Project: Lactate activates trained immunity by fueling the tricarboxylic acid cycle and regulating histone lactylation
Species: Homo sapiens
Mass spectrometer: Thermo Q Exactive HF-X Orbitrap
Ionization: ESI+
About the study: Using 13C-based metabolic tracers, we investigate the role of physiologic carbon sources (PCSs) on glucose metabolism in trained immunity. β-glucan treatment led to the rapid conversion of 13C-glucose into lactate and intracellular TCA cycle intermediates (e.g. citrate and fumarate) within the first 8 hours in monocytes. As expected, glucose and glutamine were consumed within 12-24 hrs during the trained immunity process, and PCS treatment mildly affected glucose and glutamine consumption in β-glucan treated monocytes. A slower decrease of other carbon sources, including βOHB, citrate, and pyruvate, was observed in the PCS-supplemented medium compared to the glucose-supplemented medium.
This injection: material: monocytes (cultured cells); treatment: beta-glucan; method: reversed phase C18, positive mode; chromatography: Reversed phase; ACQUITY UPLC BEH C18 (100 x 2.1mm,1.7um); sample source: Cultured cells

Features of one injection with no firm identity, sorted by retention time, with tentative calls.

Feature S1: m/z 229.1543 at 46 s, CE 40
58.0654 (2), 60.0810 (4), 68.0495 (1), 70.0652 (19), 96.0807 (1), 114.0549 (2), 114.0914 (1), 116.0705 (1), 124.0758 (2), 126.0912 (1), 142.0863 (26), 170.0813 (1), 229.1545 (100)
[M]+ of C11H21N2O3, probably Tmap, CC(C(=O)N1CCCC1C(=O)[O-])[N+](C)(C)C. Likely class: Carboxylic acids and derivatives. Estimated probability 0.70.
Chance of each structure for C11H20N2O3 [M]+: Tmap, CC(C(=O)N1CCCC1C(=O)[O-])[N+](C)(C)C: 70%; none of these: 30%
Assigned peaks: 58.0654 C3H8N+; 60.0810 C3H10N+ protonated trimethylamine; 70.0652 C4H8N+ pyrrolinium (proline/pyrrolidine immonium); 96.0807 C6H10N+; 114.0549 C5H8NO2+; 124.0758 C7H10NO+; 142.0863 C7H12NO2+ loss of C4H9NO; 170.0813 C8H12NO3+ loss of C3H9N; 229.1545 C11H21N2O3+ precursor

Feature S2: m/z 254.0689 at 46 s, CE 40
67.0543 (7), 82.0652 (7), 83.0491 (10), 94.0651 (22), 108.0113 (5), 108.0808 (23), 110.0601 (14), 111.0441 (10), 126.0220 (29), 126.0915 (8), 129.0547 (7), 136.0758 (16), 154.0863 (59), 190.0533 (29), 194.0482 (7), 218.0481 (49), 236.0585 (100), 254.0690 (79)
Likely formula C8H15NO6S ([M+H]+, ion C8H16NO6S+). Estimated probability 0.79.
Assigned peaks: 67.0543 C5H7+; 82.0652 C5H8N+; 83.0491 C5H7O+; 94.0651 C6H8N+; 108.0113 C2H6NO2S+; 108.0808 C7H10N+; 110.0601 C6H8NO+; 111.0441 C6H7O2+; 126.0220 C2H8NO3S+; 126.0915 C7H12NO+; 129.0547 C6H9O3+; 136.0758 C8H10NO+; 154.0863 C8H12NO2+ loss of H4O4S; 190.0533 C7H12NO3S+ loss of CH2O2 + H2O; 194.0482 C6H12NO4S+ loss of C2H4O2; 218.0481 C8H12NO4S+ loss of 2 H2O; 236.0585 C8H14NO5S+ loss of H2O; 254.0690 C8H16NO6S+ precursor

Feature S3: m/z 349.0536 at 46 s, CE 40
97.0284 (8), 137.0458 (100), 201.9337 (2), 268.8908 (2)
[M+H]+ of C10H13N4O8P, probably Inosine-5'-monophosphate, O=c1nc[nH]c2c1ncn2C1OC(COP(=O)(O)O)C(O)C1O. Likely class: Purine nucleotides. Estimated probability 0.88.
Chance of each structure for C10H13N4O8P [M+H]+: Inosine-5'-monophosphate, O=c1nc[nH]c2c1ncn2C1OC(COP(=O)(O)O)C(O)C1O: 88%; none of these: 12%
Assigned peaks: 97.0284 C5H5O2+; 137.0458 C5H5N4O+ (*n1cnc2c(=O)nc[nH]c21)

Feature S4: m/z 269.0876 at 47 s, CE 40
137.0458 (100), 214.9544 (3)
Tentatively Inosine, O=c1nc[nH]c2c1ncn2C1OC(CO)C(O)C1O or a related isomer (C10H12N4O5, [M+H]+). Estimated probability 0.59.
Chance of each structure for C10H12N4O5 [M+H]+: Allopurinol riboside, OCC1OC(n2ncc3c(O)ncnc32)C(O)C1O: 30%; Inosine, O=c1nc[nH]c2c1ncn2C1OC(CO)C(O)C1O: 30%; none of these: 40%
Assigned peaks: 137.0458 C5H5N4O+

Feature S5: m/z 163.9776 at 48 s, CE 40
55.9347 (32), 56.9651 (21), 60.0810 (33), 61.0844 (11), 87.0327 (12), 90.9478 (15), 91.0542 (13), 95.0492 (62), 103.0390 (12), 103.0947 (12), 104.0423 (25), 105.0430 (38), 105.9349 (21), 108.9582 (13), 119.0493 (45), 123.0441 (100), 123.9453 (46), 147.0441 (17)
Best ion formula, uncertain: C2H7KNO3S+. This ion alone may not settle the call. Some main peaks are unassigned, so the spectrum may be mixed.

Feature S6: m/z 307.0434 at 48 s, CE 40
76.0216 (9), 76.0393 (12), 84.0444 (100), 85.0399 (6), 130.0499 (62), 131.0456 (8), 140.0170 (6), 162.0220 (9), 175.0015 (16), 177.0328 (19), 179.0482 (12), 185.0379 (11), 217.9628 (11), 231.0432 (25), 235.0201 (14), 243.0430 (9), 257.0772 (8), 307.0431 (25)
Tentatively Inosine, O=c1nc[nH]c2c1ncn2C1OC(CO)C(O)C1O or a related isomer (C10H12N4O5, [M+K]+). This ion alone may not settle the call. Estimated probability 0.54. The spectrum may be mixed.
Assigned peaks: 76.0393 C2H6NO2+; 84.0444 C4H6NO+; 85.0399 C3H5N2O+; 130.0499 C5H8NO3+; 131.0456 C4H7N2O3+; 175.0015 C5H4KN4O+; 307.0431 C10H12KN4O5+ precursor

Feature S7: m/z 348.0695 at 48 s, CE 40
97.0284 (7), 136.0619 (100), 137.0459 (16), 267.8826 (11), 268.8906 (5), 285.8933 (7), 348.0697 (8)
Likely adenosine 5'-monophosphate, Nc1ncnc2c1ncn2C1OC(COP(=O)(O)O)C(O)C1O or a close isomer (C10H14N5O7P, [M+H]+). Likely class: Purine nucleotides. Estimated probability 0.84.
Chance of each structure for C10H14N5O7P [M+H]+: adenosine 5'-monophosphate, Nc1ncnc2c1ncn2C1OC(COP(=O)(O)O)C(O)C1O: 44%; 3'-AMP, Nc1ncnc2c1ncn2C1OC(CO)C(OP(=O)(O)O)C1O: 3%; none of these: 53%
Assigned peaks: 97.0284 C5H5O2+; 136.0619 C5H6N5+; 137.0459 C5H5N4O+; 348.0697 C10H15N5O7P+ precursor

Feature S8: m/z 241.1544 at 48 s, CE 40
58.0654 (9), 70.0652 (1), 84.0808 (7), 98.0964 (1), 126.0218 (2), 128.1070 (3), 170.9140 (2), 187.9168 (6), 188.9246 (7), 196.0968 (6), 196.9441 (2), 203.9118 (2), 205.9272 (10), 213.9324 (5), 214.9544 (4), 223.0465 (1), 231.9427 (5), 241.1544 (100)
Best ion formula, uncertain: C12H21N2O3+.
